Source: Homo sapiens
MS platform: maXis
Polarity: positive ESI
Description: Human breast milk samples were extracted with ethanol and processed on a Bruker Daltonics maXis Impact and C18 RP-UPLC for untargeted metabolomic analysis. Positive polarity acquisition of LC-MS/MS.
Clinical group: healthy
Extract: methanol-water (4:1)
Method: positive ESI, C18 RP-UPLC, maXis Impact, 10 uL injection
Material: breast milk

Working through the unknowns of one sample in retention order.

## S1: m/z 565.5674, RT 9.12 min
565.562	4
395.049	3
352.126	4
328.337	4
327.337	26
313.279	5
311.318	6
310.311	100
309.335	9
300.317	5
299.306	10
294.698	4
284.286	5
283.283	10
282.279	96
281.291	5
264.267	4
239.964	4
Likely N-[2-(hexadecanoylamino)ethyl]octadecanamide, CCCCCCCCCCCCCCCCCC(=O)NCCNC(=O)CCCCCCCCCCCCCCC or a close isomer (C36H72N2O2, [M+H]+). Class: Fatty Acyls. This scan alone may not settle the call.
Peak assignments: 282.279 = C18H36NO+; 299.306 = C18H39N2O+; 310.311 = C20H40NO+; 327.337 = C20H43N2O+; 565.562 = C36H73N2O2+ precursor
Candidates for C36H72N2O2 [M+H]+, with the chance of each: N-[2-(hexadecanoylamino)ethyl]octadecanamide, CCCCCCCCCCCCCCCCCC(=O)NCCNC(=O)CCCCCCCCCCCCCCC 74%; not listed 26%

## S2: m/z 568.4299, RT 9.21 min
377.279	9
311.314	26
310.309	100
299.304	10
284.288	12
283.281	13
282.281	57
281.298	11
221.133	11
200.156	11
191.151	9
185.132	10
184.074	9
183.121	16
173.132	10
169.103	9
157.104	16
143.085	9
By mass alone: 173.132 C13H17+, 143.085 C11H11+.

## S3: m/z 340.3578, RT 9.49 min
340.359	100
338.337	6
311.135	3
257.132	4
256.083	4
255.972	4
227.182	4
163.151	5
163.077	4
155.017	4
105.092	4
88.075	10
Ion formula probably C22H46NO+. This scan alone may not settle the call.

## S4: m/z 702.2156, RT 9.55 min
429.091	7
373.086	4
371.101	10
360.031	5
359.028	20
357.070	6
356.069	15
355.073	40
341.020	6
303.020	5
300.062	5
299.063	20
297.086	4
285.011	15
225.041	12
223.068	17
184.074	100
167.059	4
Reads as siloxane background ion.

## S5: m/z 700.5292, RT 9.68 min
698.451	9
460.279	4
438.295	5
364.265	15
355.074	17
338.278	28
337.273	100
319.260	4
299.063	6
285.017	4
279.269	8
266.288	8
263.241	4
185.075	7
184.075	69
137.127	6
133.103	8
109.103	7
The ion is C39H75NO7P+. Class: Glycerophospholipids. This scan alone may not settle the call.
Peak assignments: 279.269 = C19H35O+; 337.273 = C21H37O3+; 364.265 = C25H34NO+

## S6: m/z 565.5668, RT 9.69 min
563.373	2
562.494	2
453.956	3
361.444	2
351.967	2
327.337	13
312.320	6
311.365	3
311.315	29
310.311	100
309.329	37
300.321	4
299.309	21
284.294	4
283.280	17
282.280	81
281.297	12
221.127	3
Likely N-[2-(hexadecanoylamino)ethyl]octadecanamide, CCCCCCCCCCCCCCCCCC(=O)NCCNC(=O)CCCCCCCCCCCCCCC or a close isomer (C36H72N2O2, [M+H]+). Class: Fatty Acyls. This scan alone may not settle the call.
Peak assignments: 281.297 = C18H37N2+; 282.280 = C18H36NO+; 310.311 = C20H40NO+; 327.337 = C20H43N2O+
Candidates for C36H72N2O2 [M+H]+, with the chance of each: N-[2-(hexadecanoylamino)ethyl]octadecanamide, CCCCCCCCCCCCCCCCCC(=O)NCCNC(=O)CCCCCCCCCCCCCCC 74%; not listed 26%

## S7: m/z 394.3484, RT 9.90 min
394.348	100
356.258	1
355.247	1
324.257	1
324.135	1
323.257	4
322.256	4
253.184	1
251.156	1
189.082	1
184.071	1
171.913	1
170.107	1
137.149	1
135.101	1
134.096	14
Tentatively DODPA, CC(C)(C)CC(C)(C)c1ccc(Nc2ccc(C(C)(C)CC(C)(C)C)cc2)cc1 (C28H43N, [M+H]+). This scan alone may not settle the call.
Peak assignments: 134.096 = C9H12N+; 394.348 = C28H44N+ precursor
Candidates for C28H43N [M+H]+, with the chance of each: DODPA, CC(C)(C)CC(C)(C)c1ccc(Nc2ccc(C(C)(C)CC(C)(C)C)cc2)cc1 65%; CCC(C)CC(C)(C)c1ccc(Nc2ccc(C(C)(C)CC(C)(C)C)cc2)cc1 4%; not listed 31%

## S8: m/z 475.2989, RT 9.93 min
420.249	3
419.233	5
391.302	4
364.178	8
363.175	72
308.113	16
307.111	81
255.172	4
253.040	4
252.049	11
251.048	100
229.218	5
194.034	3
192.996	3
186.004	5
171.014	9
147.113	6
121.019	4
Tentatively bis(2,4-ditert-butylphenyl) hydrogen phosphate, CC(C)(C)c1ccc(OP(=O)(O)Oc2ccc(C(C)(C)C)cc2C(C)(C)C)c(C(C)(C)C)c1 (C28H43O4P, [M+H]+). Class: Organic phosphoric acids and derivatives. This scan alone may not settle the call.
Peak assignments: 251.048 = C12H12O4P+; 307.111 = C16H20O4P+
Candidates for C28H43O4P [M+H]+, with the chance of each: bis(2,4-ditert-butylphenyl) hydrogen phosphate, CC(C)(C)c1ccc(OP(=O)(O)Oc2ccc(C(C)(C)C)cc2C(C)(C)C)c(C(C)(C)C)c1 53%; not listed 47%

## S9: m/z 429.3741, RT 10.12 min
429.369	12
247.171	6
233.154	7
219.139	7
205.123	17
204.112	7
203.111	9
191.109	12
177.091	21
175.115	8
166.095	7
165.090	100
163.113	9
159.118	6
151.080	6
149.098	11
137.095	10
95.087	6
The ion is C29H49O2+. This scan alone may not settle the call.
Peak assignments: 159.118 = C12H15+; 165.090 = C10H13O2+; 177.091 = C11H13O2+; 205.123 = C13H17O2+; 219.139 = C14H19O2+; 233.154 = C15H21O2+; 247.171 = C16H23O2+; 429.369 = C29H49O2+ precursor

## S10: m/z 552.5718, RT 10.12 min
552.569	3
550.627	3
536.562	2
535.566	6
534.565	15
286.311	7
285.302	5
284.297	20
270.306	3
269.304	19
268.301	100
Ion formula probably C36H74NO2+. This scan alone may not settle the call.
Peak assignments: 268.301 = C18H38N+; 286.311 = C18H40NO+; 552.569 = C36H74NO2+ precursor

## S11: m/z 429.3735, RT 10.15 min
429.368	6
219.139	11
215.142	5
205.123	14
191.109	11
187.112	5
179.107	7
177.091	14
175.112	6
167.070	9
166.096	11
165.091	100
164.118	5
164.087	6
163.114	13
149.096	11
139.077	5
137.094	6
The ion is C29H49O2+. This scan alone may not settle the call.
Peak assignments: 149.096 = C10H13O+; 165.091 = C10H13O2+; 175.112 = C12H15O+; 177.091 = C11H13O2+; 179.107 = C11H15O2+; 187.112 = C13H15O+; 205.123 = C13H17O2+; 219.139 = C14H19O2+

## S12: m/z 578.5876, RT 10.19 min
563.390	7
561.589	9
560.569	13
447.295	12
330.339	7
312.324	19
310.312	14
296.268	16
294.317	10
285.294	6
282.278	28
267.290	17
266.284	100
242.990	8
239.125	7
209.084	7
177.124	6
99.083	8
Ion formula probably C38H76NO2+.
Peak assignments: 266.284 = C18H36N+; 282.278 = C18H36NO+; 294.317 = C20H40N+; 310.312 = C20H40NO+

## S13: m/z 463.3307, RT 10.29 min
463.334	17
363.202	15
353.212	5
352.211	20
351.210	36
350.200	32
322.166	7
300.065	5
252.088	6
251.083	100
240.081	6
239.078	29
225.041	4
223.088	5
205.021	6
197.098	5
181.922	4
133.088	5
Ion formula probably C30H43N2O2+. This scan alone may not settle the call.
Peak assignments: 251.083 = C15H11N2O2+; 350.200 = C22H26N2O2+•; 463.334 = C30H43N2O2+ precursor
Candidates for C30H42N2O2 [M+H]+, with the chance of each: 1,4-bis(octylamino)anthracene-9,10-dione, CCCCCCCCNc1ccc(NCCCCCCCC)c2c1C(=O)c1ccccc1C2=O 18%; 1-(2-ethylhexylamino)-4-(octylamino)anthracene-9,10-dione, CCCCCCCCNc1ccc(NCC(CC)CCCC)c2c1C(=O)c1ccccc1C2=O 3%; not listed 79%

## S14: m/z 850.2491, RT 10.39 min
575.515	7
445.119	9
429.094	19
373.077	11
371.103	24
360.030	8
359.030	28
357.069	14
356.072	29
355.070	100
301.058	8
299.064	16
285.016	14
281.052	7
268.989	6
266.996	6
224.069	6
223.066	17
Reads as siloxane background ion.

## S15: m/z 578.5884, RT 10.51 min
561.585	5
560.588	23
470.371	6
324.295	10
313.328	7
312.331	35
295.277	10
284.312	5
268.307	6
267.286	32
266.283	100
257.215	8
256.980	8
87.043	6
The ion is C38H76NO2+. This scan alone may not settle the call. Much of the strong signal is not assigned to this ion.
